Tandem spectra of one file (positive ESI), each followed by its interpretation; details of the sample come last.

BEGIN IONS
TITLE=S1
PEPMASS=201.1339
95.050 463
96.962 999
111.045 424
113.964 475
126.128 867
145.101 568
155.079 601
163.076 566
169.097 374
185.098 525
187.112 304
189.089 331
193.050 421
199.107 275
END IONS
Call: Fragments with one fitting formula: 126.128 C8H16N+.

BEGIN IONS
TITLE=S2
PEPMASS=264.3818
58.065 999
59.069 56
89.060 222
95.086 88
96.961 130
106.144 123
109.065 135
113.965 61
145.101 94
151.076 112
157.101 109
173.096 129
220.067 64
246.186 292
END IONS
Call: Fragments with one fitting formula: 58.065 C3H8N+.

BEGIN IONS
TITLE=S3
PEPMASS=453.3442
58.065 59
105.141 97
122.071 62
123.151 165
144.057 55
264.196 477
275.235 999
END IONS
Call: Tentative formulas, best first: C24H45N4O4+ (score 0.27, explains 73%). Fragments with one fitting formula: 58.065 C3H8N+.

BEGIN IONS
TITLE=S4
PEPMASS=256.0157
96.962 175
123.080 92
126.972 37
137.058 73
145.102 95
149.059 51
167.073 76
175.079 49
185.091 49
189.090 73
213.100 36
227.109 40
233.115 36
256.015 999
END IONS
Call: Losses from the precursor: C5H7NO3 to 126.972.

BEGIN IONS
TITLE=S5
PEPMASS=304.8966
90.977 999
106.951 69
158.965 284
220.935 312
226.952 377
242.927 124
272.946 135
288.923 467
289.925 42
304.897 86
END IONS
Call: Likely inorganic or metal-containing ion. Estimated probability 0.65.

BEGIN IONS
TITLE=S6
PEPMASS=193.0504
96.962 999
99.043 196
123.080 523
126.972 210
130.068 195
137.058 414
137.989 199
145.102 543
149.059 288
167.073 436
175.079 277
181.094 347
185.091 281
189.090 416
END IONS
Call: Ion formula probably C10H9O4+. Much of the strong signal is not assigned to this ion.

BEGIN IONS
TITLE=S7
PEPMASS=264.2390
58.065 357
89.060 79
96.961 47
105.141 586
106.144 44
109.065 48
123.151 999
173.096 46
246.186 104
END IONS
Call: Fragments with one fitting formula: 58.065 C3H8N+.

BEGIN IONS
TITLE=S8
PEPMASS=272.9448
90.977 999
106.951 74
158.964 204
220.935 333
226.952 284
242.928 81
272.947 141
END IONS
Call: Likely inorganic or metal-containing ion. Estimated probability 0.65.
